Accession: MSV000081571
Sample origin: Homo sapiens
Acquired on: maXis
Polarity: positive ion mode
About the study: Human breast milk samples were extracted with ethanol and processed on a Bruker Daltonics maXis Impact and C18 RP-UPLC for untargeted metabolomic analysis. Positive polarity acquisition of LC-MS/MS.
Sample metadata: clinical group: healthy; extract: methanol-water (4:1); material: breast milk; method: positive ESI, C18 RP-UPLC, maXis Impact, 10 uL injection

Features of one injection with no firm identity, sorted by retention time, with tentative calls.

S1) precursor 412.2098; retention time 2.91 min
strong (>30%): 184.072 [C5H15NO4P+]
medium (5-30%): 86.096 [C5H12N+] 258.013 237.034 313.044 211.909 298.933 107.086 [C8H11+] 176.994 [C5H6O5P+] 291.170 263.038 84.049 212.971 198.009 376.856 185.088 149.986 294.959 316.954 125.000 [C2H6O4P+] 158.994 217.077
Best ion formula, uncertain: C17H35NO8P+. Estimated probability 0.58.

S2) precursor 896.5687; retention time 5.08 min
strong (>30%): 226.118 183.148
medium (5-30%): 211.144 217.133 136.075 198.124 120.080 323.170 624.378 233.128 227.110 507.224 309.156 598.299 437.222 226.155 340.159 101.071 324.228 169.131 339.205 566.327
By mass alone: 101.071 C4H9N2O+. No confident formula. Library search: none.

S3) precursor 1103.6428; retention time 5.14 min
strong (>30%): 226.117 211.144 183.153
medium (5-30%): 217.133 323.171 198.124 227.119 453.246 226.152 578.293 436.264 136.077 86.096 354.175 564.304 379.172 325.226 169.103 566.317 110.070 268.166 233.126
By mass alone: 86.096 C5H12N+. Commonly read as 86.096 (leucine or isoleucine immonium), though other structures fit. No confident formula. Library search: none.
